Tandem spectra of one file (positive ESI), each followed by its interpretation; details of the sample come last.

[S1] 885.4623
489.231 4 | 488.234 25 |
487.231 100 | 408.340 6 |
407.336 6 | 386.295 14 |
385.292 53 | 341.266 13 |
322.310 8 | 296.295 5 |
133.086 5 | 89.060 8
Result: Small ions: 133.086 C6H13O3+, 89.060 C4H9O2+. RT = 5.3 min

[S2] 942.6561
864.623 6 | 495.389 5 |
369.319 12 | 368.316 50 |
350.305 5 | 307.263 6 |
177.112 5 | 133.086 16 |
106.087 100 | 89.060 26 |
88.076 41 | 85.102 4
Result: Small ions: 133.086 C6H13O3+, 106.087 C4H12NO2+, 89.060 C4H9O2+, 88.076 C4H10NO+. RT = 5.5 min

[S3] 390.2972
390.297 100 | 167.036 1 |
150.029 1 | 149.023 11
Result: Ion formula C22H41NNaO3+; adduct and structure open. This ion alone may not settle the call. RT = 5.4 min

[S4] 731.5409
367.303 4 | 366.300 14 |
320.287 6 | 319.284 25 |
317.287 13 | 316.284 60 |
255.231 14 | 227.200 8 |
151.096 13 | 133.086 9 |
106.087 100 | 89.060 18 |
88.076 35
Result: Small ions: 133.086 C6H13O3+, 106.087 C4H12NO2+, 89.060 C4H9O2+, 88.076 C4H10NO+. RT = 5.3 min

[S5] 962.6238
424.363 17 | 407.336 32 [C22H47O6+] |
363.310 8 [C20H43O5+] | 239.149 6 [C10H23O6+] |
228.204 15 | 227.200 100 [C14H27O2+] |
177.112 6 [C8H17O4+] | 133.086 23 [C6H13O3+] |
99.044 4 [C5H7O2+] | 89.060 35 [C4H9O2+] |
87.045 7 [C4H7O2+]
Result: Best ion formula, uncertain: C44H93NNaO19+. This ion alone may not settle the call. RT = 5.3 min

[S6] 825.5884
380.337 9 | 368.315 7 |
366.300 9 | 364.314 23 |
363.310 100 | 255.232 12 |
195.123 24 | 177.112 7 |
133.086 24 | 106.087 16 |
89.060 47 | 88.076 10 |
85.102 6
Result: Small ions: 133.086 C6H13O3+, 106.087 C4H12NO2+, 89.060 C4H9O2+, 88.076 C4H10NO+, 85.102 C6H13+. RT = 5.3 min

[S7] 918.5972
380.336 11 | 364.313 5 |
363.310 47 [C20H43O5+] | 228.204 16 |
227.200 100 [C14H27O2+] | 195.122 9 [C8H19O5+] |
177.112 5 [C8H17O4+] | 133.086 18 [C6H13O3+] |
99.044 4 [C5H7O2+] | 89.060 30 [C4H9O2+] |
87.045 6 [C4H7O2+]
Result: Best ion formula, uncertain: C42H89NNaO18+. This ion alone may not settle the call. RT = 5.3 min

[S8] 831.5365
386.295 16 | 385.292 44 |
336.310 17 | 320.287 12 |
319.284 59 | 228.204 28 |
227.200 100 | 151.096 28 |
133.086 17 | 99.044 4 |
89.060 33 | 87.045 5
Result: Small ions: 133.086 C6H13O3+, 89.060 C4H9O2+, 87.045 C4H7O2+. RT = 5.3 min

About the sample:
Listed for the study as a whole: Homo sapiens, environmental samples
Instrument: Orbitrap (Q-Exactive)
Preparation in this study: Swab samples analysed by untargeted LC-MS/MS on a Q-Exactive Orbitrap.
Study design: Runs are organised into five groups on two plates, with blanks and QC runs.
Sample metadata: material: swab
